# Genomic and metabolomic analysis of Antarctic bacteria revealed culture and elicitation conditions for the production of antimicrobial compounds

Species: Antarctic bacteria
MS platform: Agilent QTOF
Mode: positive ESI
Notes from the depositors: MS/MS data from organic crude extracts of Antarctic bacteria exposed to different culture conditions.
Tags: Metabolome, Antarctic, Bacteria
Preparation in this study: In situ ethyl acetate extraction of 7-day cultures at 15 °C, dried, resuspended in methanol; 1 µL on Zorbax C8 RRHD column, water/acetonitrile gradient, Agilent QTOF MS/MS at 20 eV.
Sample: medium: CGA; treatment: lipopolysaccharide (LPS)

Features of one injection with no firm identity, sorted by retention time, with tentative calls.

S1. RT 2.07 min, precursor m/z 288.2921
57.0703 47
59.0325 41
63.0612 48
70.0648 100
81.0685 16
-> By mass alone: 70.0648 C4H8N+, 57.0703 C4H9+.

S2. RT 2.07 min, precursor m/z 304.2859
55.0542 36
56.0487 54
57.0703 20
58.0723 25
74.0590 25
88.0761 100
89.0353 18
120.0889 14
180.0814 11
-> Tentative composition C17H38NO3+.
Chance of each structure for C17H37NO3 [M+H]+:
  CCCCCCCCCCCCOCN(CCO)CCO (in silico): 0.06
  N,N-bis(2-hydroxyethyl)tridecan-1-amine oxide, CCCCCCCCCCCCC[N+]([O-])(CCO)CCO: 0.05
  3-[dodecyl(2-hydroxyethyl)amino]propane-1,2-diol, CCCCCCCCCCCCN(CCO)CC(O)CO: 0.03
  not listed: 0.86

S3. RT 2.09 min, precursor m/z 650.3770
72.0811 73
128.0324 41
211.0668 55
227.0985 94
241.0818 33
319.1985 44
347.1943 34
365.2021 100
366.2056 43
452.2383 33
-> By mass alone: 72.0811 C4H10N+.

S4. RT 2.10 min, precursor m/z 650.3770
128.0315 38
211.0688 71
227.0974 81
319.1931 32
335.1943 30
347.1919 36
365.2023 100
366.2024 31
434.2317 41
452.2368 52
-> No annotation.

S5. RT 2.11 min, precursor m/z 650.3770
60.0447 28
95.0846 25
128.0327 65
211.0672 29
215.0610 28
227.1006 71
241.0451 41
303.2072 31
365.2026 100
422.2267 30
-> By mass alone: 60.0447 C2H6NO+.

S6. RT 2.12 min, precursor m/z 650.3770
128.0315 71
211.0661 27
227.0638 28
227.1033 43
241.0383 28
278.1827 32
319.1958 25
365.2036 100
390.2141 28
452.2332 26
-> Unknown.

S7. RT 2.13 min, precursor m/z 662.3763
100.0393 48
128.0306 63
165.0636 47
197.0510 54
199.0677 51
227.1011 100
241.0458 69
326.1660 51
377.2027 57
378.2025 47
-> By mass alone: 100.0393 C4H6NO2+.

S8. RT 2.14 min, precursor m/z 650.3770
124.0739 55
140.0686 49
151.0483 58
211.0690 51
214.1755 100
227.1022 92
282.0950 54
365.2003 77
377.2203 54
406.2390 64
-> Not annotated.

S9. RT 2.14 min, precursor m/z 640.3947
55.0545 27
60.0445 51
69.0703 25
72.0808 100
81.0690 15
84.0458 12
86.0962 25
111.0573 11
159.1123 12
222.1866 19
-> By mass alone: 86.0962 C5H12N+, 72.0808 C4H10N+, 69.0703 C5H9+, 60.0445 C2H6NO+, 55.0545 C4H7+.

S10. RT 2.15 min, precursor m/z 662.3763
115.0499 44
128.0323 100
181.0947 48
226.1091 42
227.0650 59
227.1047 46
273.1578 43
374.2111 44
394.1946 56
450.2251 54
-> Unknown.

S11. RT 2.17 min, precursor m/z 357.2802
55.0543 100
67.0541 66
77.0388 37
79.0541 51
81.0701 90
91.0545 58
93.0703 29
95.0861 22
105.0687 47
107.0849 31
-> Assigned ions: 81.0701 C6H9+, 67.0541 C5H7+, 55.0543 C4H7+. Tentative composition C24H37O2+.

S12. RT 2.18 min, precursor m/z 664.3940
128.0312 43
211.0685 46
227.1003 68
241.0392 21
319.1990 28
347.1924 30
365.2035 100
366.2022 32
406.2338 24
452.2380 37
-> Tentative composition C31H55N5NaO9+. This ion alone may not settle the call.

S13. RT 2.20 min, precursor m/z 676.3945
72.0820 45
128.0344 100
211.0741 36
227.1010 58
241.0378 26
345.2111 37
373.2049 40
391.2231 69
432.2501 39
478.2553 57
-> By mass alone: 72.0820 C4H10N+. Ranked ion formulas (unconfirmed): C37H59NO8P+, score 0.11.

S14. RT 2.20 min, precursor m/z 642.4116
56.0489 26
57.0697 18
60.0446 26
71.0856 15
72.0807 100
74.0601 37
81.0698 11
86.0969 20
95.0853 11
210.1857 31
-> Assigned ions: 210.1857 C13H24NO+, 74.0601 C3H8NO+, 72.0807 C4H10N+, 60.0446 C2H6NO+. Tentative composition C31H56N5O9+.

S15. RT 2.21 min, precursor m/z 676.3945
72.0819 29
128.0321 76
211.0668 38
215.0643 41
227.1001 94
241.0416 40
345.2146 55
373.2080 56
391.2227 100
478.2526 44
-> By mass alone: 72.0819 C4H10N+.

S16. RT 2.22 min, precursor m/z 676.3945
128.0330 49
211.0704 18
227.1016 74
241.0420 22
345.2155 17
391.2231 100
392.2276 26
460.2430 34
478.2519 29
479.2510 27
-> Unknown.

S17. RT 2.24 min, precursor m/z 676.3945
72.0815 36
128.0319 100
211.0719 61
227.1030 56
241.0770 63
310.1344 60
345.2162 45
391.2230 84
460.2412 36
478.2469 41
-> By mass alone: 72.0815 C4H10N+.

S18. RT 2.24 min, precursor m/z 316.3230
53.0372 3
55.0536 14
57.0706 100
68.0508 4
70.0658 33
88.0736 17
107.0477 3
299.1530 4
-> [M+H]+ of C19H41NO2; a weak lead is 2-[2-hydroxyethyl(pentadecyl)amino]ethanol, CCCCCCCCCCCCCCCN(CCO)CCO or something close to it.
Chance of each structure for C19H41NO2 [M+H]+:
  2-[2-hydroxyethyl(pentadecyl)amino]ethanol, CCCCCCCCCCCCCCCN(CCO)CCO: 0.55
  not listed: 0.45

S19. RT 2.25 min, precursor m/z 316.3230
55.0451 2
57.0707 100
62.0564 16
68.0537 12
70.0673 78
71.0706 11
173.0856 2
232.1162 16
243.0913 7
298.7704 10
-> Composition C19H42NO2+; not identified further. This scan alone may not settle the call. Much of the strong signal is not assigned to this ion.

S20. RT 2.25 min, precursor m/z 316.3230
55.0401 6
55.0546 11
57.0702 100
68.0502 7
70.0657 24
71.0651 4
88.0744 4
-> Fragment formulas: 70.0657 C4H8N+, 57.0702 C4H9+, 55.0546 C4H7+. [M+H]+ of C19H41NO2; a weak lead is 2-[2-hydroxyethyl(pentadecyl)amino]ethanol, CCCCCCCCCCCCCCCN(CCO)CCO or something close to it.
Chance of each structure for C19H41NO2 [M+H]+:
  2-[2-hydroxyethyl(pentadecyl)amino]ethanol, CCCCCCCCCCCCCCCN(CCO)CCO: 0.56
  not listed: 0.44

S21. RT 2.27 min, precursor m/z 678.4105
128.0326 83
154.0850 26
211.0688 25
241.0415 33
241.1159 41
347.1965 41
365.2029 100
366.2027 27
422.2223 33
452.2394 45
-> Ranked ion formulas (unconfirmed): C37H61NO8P+, score 0.12.

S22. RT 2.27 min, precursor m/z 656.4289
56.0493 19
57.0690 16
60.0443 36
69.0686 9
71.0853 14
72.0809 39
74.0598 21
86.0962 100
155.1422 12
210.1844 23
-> By mass alone: 86.0962 C5H12N+, 74.0598 C3H8NO+, 72.0809 C4H10N+, 71.0853 C5H11+, 69.0686 C5H9+, 60.0443 C2H6NO+, 57.0690 C4H9+, 56.0493 C3H6N+.

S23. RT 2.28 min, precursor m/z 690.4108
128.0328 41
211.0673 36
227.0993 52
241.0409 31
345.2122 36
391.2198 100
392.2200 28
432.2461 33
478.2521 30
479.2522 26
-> Ranked ion formulas (unconfirmed): C38H61NO8P+, score 0.12.

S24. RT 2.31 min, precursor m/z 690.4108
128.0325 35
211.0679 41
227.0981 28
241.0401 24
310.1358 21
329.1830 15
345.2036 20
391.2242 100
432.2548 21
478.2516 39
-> Ranked ion formulas (unconfirmed): C38H61NO8P+, score 0.10.

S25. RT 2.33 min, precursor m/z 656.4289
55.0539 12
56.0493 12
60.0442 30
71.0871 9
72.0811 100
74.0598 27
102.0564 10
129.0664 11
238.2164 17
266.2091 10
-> By mass alone: 74.0598 C3H8NO+, 72.0811 C4H10N+, 60.0442 C2H6NO+, 56.0493 C3H6N+, 55.0539 C4H7+.

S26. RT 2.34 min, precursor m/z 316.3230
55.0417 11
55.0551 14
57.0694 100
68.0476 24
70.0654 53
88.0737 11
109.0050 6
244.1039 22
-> [M+H]+ of C19H41NO2; a weak lead is 2-[2-hydroxyethyl(pentadecyl)amino]ethanol, CCCCCCCCCCCCCCCN(CCO)CCO or something close to it. Likely class: Organonitrogen compounds.
Chance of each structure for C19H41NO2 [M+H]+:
  2-[2-hydroxyethyl(pentadecyl)amino]ethanol, CCCCCCCCCCCCCCCN(CCO)CCO: 0.55
  not listed: 0.45

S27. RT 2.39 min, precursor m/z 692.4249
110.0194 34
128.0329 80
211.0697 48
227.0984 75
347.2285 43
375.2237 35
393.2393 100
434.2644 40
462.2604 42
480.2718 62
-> Likely formula C33H59N5O9 ([M+Na]+, ion C33H59N5NaO9+). This scan alone may not settle the call.

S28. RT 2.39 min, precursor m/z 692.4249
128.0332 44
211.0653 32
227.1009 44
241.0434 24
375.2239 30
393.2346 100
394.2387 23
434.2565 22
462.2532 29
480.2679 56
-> Likely formula C33H59N5O9 ([M+Na]+, ion C33H59N5NaO9+). This scan alone may not settle the call.

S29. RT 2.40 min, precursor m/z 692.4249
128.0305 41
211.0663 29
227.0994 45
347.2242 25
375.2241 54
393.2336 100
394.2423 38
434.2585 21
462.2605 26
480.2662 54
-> Likely formula C33H59N5O9 ([M+Na]+, ion C33H59N5NaO9+). This scan alone may not settle the call.

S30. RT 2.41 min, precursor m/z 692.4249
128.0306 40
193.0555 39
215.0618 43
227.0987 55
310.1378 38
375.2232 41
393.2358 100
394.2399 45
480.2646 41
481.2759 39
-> Likely formula C33H59N5O9 ([M+Na]+, ion C33H59N5NaO9+). This scan alone may not settle the call.
